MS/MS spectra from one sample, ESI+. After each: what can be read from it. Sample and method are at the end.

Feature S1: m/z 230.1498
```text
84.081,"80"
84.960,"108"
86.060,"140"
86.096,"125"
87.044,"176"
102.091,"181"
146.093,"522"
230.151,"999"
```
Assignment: Tentative composition C10H20N3O3+. It comes off at 0.5 min.
Peak assignments: 84.081 C5H10N+; 86.060 C4H8NO+; 86.096 C5H12N+; 87.044 C4H7O2+; 102.091 C5H12NO+; 146.093 C5H12N3O2+ loss of C5H8O; 230.151 precursor

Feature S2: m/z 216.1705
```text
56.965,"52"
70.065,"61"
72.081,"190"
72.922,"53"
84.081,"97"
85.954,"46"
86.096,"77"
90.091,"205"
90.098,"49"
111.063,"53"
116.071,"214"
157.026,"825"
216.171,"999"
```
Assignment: Tentative composition C10H22N3O2+. This ion alone may not settle the call. It comes off at 0.6 min.

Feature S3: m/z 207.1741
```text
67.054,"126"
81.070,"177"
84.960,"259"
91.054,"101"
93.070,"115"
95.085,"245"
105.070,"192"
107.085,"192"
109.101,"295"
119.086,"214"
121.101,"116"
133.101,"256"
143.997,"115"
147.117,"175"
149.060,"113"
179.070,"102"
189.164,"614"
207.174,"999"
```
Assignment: Likely formula C14H22O ([M+H]+, ion C14H23O+). It comes off at 3.9 min.
Peak assignments: 67.054 C5H7+; 81.070 C6H9+; 91.054 C7H7+; 93.070 C7H9+; 95.085 C7H11+; 105.070 C8H9+; 107.085 C8H11+; 109.101 C8H13+ loss of C6H10O; 119.086 C9H11+ loss of C5H12O; 121.101 C9H13+ loss of C5H10O; 133.101 C10H13+ loss of C4H10O; 147.117 C11H15+ loss of C3H8O; 189.164 C14H21+ loss of H2O; 207.174 precursor

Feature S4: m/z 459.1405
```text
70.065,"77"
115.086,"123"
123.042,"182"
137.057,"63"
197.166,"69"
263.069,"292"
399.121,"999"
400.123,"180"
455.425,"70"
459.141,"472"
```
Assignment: Tentatively CC(=O)OC(C1COc2ccc3c(=O)cc(-c4ccccc4)oc3c21)C(C)(C)OC(C)=O (C25H24O7, [M+Na]+). This ion alone may not settle the call. It comes off at 5.6 min.
Peak assignments: 123.042 C5H8NaO2+; 137.057 C6H10NaO2+; 263.069 C15H12NaO3+; 399.121 C23H20NaO5+ loss of C2H4O2; 459.141 precursor

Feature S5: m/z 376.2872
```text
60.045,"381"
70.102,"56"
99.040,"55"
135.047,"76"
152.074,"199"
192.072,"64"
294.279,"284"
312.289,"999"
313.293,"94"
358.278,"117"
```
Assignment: Likely formula C20H41NO3S ([M+H]+, ion C20H42NO3S+). It comes off at 6.2 min.
Peak assignments: 60.045 C2H6NO+; 135.047 C5H11O2S+; 152.074 C5H14NO2S+; 294.279 C19H36NO+ loss of CH6O2S; 312.289 C19H38NO2+ loss of CH4OS; 358.278 C20H40NO2S+ loss of H2O

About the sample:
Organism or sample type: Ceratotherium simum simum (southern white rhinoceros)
Instrument: Q Exactive
Material: feces
Method: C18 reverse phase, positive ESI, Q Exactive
Extract: methanol-water (1:1)
Health: healthy
Sex: female
Data set: SD Zoo - Rhino fecal samples 2019
